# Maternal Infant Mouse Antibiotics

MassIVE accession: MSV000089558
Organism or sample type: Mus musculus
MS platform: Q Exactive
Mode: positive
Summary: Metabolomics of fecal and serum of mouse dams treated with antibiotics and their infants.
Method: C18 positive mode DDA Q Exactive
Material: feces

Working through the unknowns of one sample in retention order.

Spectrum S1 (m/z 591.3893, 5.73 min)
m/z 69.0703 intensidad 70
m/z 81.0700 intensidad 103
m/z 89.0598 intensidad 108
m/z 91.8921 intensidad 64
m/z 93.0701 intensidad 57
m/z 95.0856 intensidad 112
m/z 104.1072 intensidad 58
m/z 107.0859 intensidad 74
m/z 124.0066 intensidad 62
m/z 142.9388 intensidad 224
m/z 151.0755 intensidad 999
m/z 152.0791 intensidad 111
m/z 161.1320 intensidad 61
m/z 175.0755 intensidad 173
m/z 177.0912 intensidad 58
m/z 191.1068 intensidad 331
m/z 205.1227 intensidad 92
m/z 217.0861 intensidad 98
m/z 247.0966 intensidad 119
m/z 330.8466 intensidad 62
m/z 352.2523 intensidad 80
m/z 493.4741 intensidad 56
Tentative composition C34H55O8+. (p = 0.70).
Peaks: m/z 69.0703 C5H9+; m/z 81.0700 C6H9+; m/z 93.0701 C7H9+; m/z 95.0856 C7H11+; m/z 107.0859 C8H11+; m/z 151.0755 C9H11O2+; m/z 161.1320 C12H17+; m/z 175.0755 C11H11O2+; m/z 177.0912 C11H13O2+; m/z 191.1068 C12H15O2+; m/z 205.1227 C13H17O2+; m/z 217.0861 C13H13O3+; m/z 247.0966 C14H15O4+

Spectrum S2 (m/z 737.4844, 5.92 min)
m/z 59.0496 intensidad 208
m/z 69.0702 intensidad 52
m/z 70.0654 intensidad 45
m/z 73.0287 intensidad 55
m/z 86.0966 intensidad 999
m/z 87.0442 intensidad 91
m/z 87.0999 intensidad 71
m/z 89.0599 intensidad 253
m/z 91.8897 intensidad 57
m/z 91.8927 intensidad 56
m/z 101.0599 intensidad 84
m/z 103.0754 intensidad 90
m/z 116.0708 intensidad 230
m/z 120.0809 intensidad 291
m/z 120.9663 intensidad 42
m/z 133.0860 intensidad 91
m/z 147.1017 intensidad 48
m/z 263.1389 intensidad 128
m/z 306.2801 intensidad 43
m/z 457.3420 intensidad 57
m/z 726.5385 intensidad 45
By mass alone: 133.0860 C6H13O3+, 120.0809 C8H10N+, 116.0708 C5H10NO2+, 103.0754 C5H11O2+, 101.0599 C5H9O2+, 89.0599 C4H9O2+, 87.0442 C4H7O2+, 86.0966 C5H12N+, 73.0287 C3H5O2+, 69.0702 C5H9+, 59.0496 C3H7O+. Commonly read as 120.0809 (phenylalanine immonium), 89.0599 (polyethylene glycol unit), 86.0966 (leucine or isoleucine immonium), though other structures fit.

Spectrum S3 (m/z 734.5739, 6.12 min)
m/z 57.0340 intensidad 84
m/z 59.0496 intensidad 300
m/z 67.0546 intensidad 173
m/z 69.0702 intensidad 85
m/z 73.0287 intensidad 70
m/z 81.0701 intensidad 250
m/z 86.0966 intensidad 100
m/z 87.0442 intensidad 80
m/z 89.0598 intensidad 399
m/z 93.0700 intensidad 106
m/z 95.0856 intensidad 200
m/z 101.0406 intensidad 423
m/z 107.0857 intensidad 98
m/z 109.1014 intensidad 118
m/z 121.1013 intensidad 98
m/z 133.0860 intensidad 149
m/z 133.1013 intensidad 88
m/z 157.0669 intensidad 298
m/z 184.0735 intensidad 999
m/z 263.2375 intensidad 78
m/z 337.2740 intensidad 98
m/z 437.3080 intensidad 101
By mass alone: 133.1013 C10H13+, 133.0860 C6H13O3+, 121.1013 C9H13+, 109.1014 C8H13+, 107.0857 C8H11+, 95.0856 C7H11+, 93.0700 C7H9+, 89.0598 C4H9O2+, 87.0442 C4H7O2+, 86.0966 C5H12N+, 81.0701 C6H9+, 73.0287 C3H5O2+, 69.0702 C5H9+, 67.0546 C5H7+, 59.0496 C3H7O+, 57.0340 C3H5O+. Commonly read as 89.0598 (polyethylene glycol unit), though other structures fit.

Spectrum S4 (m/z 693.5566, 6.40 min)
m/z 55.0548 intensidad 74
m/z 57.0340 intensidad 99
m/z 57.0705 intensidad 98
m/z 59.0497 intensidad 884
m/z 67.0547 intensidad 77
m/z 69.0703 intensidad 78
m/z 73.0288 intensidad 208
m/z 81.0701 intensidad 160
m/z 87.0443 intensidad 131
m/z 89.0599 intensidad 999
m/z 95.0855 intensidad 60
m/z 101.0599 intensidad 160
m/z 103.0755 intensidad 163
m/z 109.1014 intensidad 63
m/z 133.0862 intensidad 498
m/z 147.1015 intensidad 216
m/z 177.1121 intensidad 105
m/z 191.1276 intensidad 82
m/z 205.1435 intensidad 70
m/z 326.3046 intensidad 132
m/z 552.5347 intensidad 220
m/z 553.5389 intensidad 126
By mass alone: 147.1015 C7H15O3+, 133.0862 C6H13O3+, 109.1014 C8H13+, 103.0755 C5H11O2+, 101.0599 C5H9O2+, 95.0855 C7H11+, 89.0599 C4H9O2+, 87.0443 C4H7O2+, 81.0701 C6H9+, 73.0288 C3H5O2+, 69.0703 C5H9+, 67.0547 C5H7+, 59.0497 C3H7O+, 57.0340 C3H5O+. Commonly read as 133.0862 (polyethylene glycol unit), 89.0599 (polyethylene glycol unit), though other structures fit.

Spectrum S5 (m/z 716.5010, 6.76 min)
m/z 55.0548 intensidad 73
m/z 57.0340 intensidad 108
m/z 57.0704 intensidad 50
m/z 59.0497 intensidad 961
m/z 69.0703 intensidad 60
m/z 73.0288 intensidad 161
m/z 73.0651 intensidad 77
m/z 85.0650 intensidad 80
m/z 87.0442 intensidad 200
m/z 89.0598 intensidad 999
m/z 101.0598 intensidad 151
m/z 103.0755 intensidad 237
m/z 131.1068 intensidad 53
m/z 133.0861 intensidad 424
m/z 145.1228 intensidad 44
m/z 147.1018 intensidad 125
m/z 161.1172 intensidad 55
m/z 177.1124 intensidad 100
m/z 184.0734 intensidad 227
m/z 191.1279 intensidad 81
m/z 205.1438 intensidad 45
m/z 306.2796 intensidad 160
By mass alone: 161.1172 C8H17O3+, 147.1018 C7H15O3+, 133.0861 C6H13O3+, 131.1068 C7H15O2+, 103.0755 C5H11O2+, 101.0598 C5H9O2+, 89.0598 C4H9O2+, 87.0442 C4H7O2+, 85.0650 C5H9O+, 73.0651 C4H9O+, 73.0288 C3H5O2+, 69.0703 C5H9+, 59.0497 C3H7O+, 57.0340 C3H5O+, 55.0548 C4H7+. Commonly read as 133.0861 (polyethylene glycol unit), 89.0598 (polyethylene glycol unit), though other structures fit.

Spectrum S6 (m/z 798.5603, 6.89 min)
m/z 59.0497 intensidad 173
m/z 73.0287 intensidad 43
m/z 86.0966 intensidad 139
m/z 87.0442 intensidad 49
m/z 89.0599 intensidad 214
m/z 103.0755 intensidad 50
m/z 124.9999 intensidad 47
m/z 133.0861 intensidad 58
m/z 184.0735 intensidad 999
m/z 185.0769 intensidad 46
By mass alone: 133.0861 C6H13O3+, 89.0599 C4H9O2+, 86.0966 C5H12N+, 59.0497 C3H7O+. Commonly read as 89.0599 (polyethylene glycol unit), though other structures fit.

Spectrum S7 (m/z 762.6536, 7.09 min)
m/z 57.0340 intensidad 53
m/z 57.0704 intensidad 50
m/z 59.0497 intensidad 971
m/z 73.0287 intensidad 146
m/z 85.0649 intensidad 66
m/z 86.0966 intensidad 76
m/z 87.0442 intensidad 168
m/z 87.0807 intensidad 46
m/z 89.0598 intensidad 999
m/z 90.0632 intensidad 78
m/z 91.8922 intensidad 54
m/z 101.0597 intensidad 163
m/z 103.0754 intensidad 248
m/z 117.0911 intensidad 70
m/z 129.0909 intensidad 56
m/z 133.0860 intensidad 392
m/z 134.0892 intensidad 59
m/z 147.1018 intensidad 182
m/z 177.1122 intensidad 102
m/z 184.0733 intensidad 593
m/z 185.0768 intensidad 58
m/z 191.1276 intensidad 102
By mass alone: 147.1018 C7H15O3+, 133.0860 C6H13O3+, 129.0909 C7H13O2+, 117.0911 C6H13O2+, 103.0754 C5H11O2+, 101.0597 C5H9O2+, 89.0598 C4H9O2+, 87.0442 C4H7O2+, 86.0966 C5H12N+, 85.0649 C5H9O+, 73.0287 C3H5O2+, 59.0497 C3H7O+, 57.0704 C4H9+, 57.0340 C3H5O+. Commonly read as 133.0860 (polyethylene glycol unit), 89.0598 (polyethylene glycol unit), though other structures fit.

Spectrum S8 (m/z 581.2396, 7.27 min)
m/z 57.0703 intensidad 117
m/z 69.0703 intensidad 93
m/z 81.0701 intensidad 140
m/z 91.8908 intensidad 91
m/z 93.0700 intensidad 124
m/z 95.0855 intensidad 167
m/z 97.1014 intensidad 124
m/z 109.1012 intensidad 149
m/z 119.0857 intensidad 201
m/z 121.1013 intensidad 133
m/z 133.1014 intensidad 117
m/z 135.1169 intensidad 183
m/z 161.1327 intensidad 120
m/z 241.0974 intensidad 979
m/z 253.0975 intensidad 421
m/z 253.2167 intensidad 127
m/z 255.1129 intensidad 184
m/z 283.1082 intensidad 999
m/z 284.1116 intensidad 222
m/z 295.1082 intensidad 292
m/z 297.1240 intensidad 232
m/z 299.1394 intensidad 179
By mass alone: 161.1327 C12H17+, 135.1169 C10H15+, 133.1014 C10H13+, 121.1013 C9H13+, 119.0857 C9H11+, 109.1012 C8H13+, 97.1014 C7H13+, 95.0855 C7H11+, 93.0700 C7H9+, 81.0701 C6H9+, 69.0703 C5H9+, 57.0703 C4H9+. Formula candidates: C33H33N4O6+ (score 0.14, explains 100%).

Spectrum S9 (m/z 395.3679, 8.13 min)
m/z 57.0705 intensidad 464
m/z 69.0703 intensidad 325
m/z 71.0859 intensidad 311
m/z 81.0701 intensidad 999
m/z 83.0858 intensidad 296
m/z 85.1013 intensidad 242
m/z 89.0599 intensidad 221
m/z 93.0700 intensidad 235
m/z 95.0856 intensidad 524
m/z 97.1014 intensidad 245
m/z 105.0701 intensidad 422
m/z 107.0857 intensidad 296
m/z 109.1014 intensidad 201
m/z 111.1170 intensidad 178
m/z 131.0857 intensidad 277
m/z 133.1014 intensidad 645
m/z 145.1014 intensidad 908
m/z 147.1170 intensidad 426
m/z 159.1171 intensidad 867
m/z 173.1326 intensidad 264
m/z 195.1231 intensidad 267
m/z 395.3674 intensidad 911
Ion C29H47+, likely [M+H-2H2O]+ of C29H50O2; structure open. Class: Steroids and steroid derivatives. (p = 0.86).
Peaks: m/z 57.0705 C4H9+; m/z 69.0703 C5H9+; m/z 71.0859 C5H11+; m/z 81.0701 C6H9+; m/z 83.0858 C6H11+; m/z 85.1013 C6H13+; m/z 93.0700 C7H9+; m/z 95.0856 C7H11+; m/z 97.1014 C7H13+; m/z 105.0701 C8H9+; m/z 107.0857 C8H11+; m/z 109.1014 C8H13+; m/z 111.1170 C8H15+; m/z 131.0857 C10H11+; m/z 133.1014 C10H13+; m/z 145.1014 C11H13+; m/z 147.1170 C11H15+; m/z 159.1171 C12H15+; m/z 173.1326 C13H17+; m/z 395.3674 C29H47+ precursor

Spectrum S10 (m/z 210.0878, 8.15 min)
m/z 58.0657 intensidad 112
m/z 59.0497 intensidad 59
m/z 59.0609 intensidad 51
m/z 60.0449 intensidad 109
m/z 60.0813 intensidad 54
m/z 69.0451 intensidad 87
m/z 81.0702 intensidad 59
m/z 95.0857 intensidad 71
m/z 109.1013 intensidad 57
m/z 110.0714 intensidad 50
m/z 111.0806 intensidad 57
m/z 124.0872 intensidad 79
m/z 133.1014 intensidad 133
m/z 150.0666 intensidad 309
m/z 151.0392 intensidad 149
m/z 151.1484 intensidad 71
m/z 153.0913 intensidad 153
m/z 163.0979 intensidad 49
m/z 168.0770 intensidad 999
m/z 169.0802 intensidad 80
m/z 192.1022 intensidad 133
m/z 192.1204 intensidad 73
The ion is C9H12N3O3+. A better scan would help confirm this. (p = 0.94).
Peaks: m/z 58.0657 C3H8N+; m/z 59.0497 C3H7O+; m/z 59.0609 C2H7N2+; m/z 60.0449 C2H6NO+; m/z 69.0451 C3H5N2+; m/z 81.0702 C6H9+; m/z 95.0857 C7H11+; m/z 110.0714 C5H8N3+; m/z 111.0806 C7H11O+ (loss of C2HN3O2); m/z 124.0872 C6H10N3+ (loss of C3H2O3); m/z 150.0666 C7H8N3O+ (loss of C2H4O2); m/z 151.0392 C8H7O3+ (loss of CH5N3); m/z 168.0770 C7H10N3O2+ (loss of C2H2O)

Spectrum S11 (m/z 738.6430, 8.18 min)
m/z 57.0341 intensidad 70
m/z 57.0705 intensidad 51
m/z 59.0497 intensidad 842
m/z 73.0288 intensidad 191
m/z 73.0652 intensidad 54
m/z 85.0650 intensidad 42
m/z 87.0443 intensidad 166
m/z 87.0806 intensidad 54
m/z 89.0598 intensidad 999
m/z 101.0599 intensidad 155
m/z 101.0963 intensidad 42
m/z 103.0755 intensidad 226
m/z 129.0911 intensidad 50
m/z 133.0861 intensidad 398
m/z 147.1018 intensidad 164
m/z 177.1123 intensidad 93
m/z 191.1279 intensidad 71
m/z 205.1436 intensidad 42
By mass alone: 147.1018 C7H15O3+, 133.0861 C6H13O3+, 103.0755 C5H11O2+, 101.0599 C5H9O2+, 89.0598 C4H9O2+, 87.0806 C5H11O+, 87.0443 C4H7O2+, 73.0652 C4H9O+, 73.0288 C3H5O2+, 59.0497 C3H7O+. Commonly read as 133.0861 (polyethylene glycol unit), 89.0598 (polyethylene glycol unit), though other structures fit.

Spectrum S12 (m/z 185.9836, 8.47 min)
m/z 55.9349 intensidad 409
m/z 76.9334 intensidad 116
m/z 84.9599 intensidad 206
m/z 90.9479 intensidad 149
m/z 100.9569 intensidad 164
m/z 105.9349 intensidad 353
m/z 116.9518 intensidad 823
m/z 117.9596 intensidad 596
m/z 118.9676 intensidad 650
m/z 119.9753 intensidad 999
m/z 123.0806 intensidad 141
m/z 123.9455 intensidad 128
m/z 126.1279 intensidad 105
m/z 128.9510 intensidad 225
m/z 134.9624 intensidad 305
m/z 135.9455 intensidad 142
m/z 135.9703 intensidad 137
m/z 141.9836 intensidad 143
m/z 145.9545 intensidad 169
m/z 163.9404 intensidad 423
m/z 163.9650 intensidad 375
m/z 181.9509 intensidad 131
Reads as inorganic or metal-containing ion. (p = 0.80)
